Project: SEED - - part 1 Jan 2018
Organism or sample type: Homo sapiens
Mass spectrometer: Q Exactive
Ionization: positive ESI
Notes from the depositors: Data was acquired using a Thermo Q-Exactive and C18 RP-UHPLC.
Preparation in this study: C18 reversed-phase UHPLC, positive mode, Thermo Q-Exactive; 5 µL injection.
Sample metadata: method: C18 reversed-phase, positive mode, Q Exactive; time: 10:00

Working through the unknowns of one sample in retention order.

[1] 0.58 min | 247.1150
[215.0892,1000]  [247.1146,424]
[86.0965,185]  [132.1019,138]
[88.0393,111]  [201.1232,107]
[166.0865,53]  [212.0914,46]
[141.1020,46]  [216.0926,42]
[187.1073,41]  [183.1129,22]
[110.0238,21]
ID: Neutral losses: CH4O to 215.0892. Fragments with one fitting formula: 88.0393 C3H6NO2+, 86.0965 C5H12N+. Often a marker: 86.0965 (leucine or isoleucine immonium); isomers are possible.

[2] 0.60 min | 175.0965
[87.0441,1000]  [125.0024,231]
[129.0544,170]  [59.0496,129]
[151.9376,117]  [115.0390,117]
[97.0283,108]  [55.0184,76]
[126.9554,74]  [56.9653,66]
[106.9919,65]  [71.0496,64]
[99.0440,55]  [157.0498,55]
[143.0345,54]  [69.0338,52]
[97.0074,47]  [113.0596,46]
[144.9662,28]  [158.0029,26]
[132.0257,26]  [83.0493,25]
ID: C8H15O4+; most likely C8H14O4 as [M+H]+. No structure assigned. Confidence 0.86.
Peaks: 129.0544 = C6H9O3+ loss of C2H6O; 115.0390 = C5H7O3+ loss of C3H8O; 113.0596 = C6H9O2+ loss of C2H6O2; 99.0440 = C5H7O2+ loss of C3H8O2; 97.0283 = C5H5O2+ loss of C3H10O2; 87.0441 = C4H7O2+ loss of C4H8O2; 71.0496 = C4H7O+; 69.0338 = C4H5O+; 59.0496 = C3H7O+; 55.0184 = C3H3O+

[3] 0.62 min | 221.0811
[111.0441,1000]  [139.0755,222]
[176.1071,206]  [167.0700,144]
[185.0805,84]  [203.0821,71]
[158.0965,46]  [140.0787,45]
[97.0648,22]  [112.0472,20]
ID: The ion at 111.0441 would be the monomer if this is a proton-bound dimer. Tentative formulas, best first: C12H13O4+ (63% of fragment height). Assuming C12H13O4+: main product ions: 167.0700 C9H11O3+, 139.0755 C8H11O2+, 111.0441 C6H7O2+.

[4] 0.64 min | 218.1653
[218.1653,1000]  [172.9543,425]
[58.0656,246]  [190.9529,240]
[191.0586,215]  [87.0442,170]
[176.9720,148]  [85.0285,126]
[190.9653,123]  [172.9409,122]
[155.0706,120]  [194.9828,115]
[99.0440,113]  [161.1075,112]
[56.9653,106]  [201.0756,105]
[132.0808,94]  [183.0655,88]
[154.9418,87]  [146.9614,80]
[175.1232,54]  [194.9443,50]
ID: Fragments with one fitting formula: 161.1075 C10H13N2+, 132.0808 C9H10N+, 58.0656 C3H8N+.

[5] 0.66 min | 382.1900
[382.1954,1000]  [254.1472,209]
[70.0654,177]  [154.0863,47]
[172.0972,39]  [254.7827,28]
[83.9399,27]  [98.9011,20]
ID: Fragments with one fitting formula: 172.0972 C8H14NO3+, 70.0654 C4H8N+. Often a marker: 70.0654 (proline immonium); isomers are possible.

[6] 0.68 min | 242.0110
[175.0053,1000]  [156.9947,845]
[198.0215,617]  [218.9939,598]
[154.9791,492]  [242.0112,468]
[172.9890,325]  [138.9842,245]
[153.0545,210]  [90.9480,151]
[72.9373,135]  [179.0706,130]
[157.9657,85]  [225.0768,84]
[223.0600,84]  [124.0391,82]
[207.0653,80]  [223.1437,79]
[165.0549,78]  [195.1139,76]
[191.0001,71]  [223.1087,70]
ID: Likely iron adduct ion: FeC8H12NO4+. Confidence 0.91.

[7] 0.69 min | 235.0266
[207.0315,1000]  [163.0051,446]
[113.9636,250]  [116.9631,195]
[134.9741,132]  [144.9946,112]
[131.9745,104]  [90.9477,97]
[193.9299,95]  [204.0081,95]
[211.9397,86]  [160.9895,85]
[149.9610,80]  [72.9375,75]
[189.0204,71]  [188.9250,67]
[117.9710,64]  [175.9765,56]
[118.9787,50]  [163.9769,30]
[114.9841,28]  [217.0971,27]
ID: Reads as inorganic or metal-containing ion. Confidence 0.80.

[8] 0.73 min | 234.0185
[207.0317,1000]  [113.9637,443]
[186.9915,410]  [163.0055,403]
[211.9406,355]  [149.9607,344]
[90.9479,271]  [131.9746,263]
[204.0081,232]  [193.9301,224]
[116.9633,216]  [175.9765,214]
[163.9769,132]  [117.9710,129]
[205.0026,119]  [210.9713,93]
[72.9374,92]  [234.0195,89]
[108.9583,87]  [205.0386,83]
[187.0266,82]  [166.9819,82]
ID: Neutral losses: CH2O to 204.0081.

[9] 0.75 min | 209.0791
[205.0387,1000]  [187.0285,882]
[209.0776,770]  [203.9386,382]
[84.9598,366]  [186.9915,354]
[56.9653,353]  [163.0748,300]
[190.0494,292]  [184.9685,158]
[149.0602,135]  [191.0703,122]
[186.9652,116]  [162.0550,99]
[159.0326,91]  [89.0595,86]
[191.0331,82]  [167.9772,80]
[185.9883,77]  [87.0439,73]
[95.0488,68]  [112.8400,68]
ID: Neutral losses: CH2O2 to 163.0748. Fragments with one fitting formula: 89.0595 C4H9O2+, 87.0439 C4H7O2+.

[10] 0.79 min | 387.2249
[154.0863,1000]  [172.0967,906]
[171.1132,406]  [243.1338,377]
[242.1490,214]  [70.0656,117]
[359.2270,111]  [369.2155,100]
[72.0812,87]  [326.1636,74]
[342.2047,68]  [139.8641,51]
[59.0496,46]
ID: C17H31N4O6+; most likely C17H30N4O6 as [M+H]+. No structure assigned. Confidence 0.84.
Peaks: 359.2270 = C16H31N4O5+ loss of CO; 243.1338 = C11H19N2O4+; 242.1490 = C11H20N3O3+; 172.0967 = C8H14NO3+; 171.1132 = C8H15N2O2+; 154.0863 = C8H12NO2+; 72.0812 = C4H10N+; 70.0656 = C4H8N+; 59.0496 = C3H7O+

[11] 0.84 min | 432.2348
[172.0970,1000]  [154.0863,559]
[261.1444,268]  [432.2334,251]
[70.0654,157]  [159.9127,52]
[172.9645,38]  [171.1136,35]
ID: Fragments with one fitting formula: 70.0654 C4H8N+. Often a marker: 70.0654 (proline immonium); isomers are possible. Tentative formulas, best first: C19H34N3O8+ (87% of fragment height).

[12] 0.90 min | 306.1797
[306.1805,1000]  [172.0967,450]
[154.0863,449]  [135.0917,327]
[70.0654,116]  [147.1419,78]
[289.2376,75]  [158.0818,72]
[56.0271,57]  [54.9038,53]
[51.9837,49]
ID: Fragments with one fitting formula: 158.0818 C7H12NO3+, 135.0917 C8H11N2+, 70.0654 C4H8N+. Often a marker: 70.0654 (proline immonium); isomers are possible. Tentative formulas, best first: C16H24N3O3+ (67% of fragment height).

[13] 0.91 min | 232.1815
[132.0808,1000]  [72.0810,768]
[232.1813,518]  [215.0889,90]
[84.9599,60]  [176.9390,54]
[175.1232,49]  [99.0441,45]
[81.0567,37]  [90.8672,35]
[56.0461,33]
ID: Fragments with one fitting formula: 132.0808 C9H10N+, 72.0810 C4H10N+. Tentative formulas, best first: C14H22N3+ (63% of fragment height).

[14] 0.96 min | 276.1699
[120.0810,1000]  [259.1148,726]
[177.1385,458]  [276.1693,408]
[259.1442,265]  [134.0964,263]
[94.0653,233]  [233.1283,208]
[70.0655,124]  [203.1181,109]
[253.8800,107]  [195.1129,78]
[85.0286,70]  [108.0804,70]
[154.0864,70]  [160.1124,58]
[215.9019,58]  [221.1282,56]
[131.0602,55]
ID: Neutral losses: NH3 to 259.1442. Fragments with one fitting formula: 160.1124 C11H14N+, 154.0864 C8H12NO2+, 134.0964 C9H12N+, 131.0602 C8H7N2+, 120.0810 C8H10N+, 108.0804 C7H10N+, 94.0653 C6H8N+, 85.0286 C4H5O2+, 70.0655 C4H8N+. Often a marker: 120.0810 (phenylalanine immonium); isomers are possible.

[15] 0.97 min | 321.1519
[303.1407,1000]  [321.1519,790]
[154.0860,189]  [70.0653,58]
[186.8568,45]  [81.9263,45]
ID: Neutral losses: H2O to 303.1407. Fragments with one fitting formula: 70.0653 C4H8N+.

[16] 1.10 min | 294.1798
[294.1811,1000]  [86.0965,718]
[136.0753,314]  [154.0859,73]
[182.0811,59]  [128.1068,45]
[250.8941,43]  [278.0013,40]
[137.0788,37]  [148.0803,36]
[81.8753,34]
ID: Fragments with one fitting formula: 86.0965 C5H12N+. Often a marker: 86.0965 (leucine or isoleucine immonium); isomers are possible. Tentative formulas, best first: C15H24N3O3+ (75% of fragment height).

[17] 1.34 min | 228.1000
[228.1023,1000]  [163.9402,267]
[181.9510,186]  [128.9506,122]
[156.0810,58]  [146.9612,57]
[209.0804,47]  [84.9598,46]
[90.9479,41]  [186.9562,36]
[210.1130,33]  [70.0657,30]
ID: C14H14NO2+; most likely C14H13NO2 as [M+H]+. No structure assigned.

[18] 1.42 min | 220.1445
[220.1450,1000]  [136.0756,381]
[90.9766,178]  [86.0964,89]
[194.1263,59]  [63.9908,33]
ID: C12H18N3O+; most likely C12H17N3O as [M+H]+. No structure assigned. Confidence 0.85.
Peaks: 220.1450 = C12H18N3O+ (precursor); 136.0756 = C8H10NO+ loss of C4H8N2; 86.0964 = C5H12N+

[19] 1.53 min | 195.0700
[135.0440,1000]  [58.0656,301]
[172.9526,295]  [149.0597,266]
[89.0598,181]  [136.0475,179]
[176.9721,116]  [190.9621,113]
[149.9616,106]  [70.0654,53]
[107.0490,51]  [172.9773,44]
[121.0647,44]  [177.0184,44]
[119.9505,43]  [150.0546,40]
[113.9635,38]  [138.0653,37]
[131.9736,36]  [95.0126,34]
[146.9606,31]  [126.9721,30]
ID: Fragments with one fitting formula: 89.0598 C4H9O2+. Often a marker: 89.0598 (polyethylene glycol unit); isomers are possible.

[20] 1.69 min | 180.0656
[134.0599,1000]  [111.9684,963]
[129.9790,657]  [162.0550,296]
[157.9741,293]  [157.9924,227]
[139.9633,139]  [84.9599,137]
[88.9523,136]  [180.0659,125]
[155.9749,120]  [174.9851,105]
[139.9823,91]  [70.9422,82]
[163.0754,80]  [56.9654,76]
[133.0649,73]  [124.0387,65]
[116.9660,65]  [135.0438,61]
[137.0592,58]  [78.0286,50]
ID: Composition C9H10NO3+; not identified further. Much of the strong signal is not assigned to this ion.

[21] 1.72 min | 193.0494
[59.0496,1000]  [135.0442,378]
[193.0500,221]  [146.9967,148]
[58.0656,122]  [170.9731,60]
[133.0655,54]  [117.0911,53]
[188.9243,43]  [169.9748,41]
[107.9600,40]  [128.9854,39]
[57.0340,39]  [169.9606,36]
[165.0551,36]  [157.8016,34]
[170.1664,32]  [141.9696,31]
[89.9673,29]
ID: Best ion formula, uncertain: C10H9O4+.

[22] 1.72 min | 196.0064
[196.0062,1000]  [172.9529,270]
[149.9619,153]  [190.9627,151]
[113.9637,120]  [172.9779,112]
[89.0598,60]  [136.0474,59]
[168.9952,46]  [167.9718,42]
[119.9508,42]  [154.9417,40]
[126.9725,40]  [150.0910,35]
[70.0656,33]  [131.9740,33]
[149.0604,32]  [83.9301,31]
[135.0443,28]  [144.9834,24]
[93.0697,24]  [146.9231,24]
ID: Reads as inorganic or metal-containing ion. Confidence 0.65.
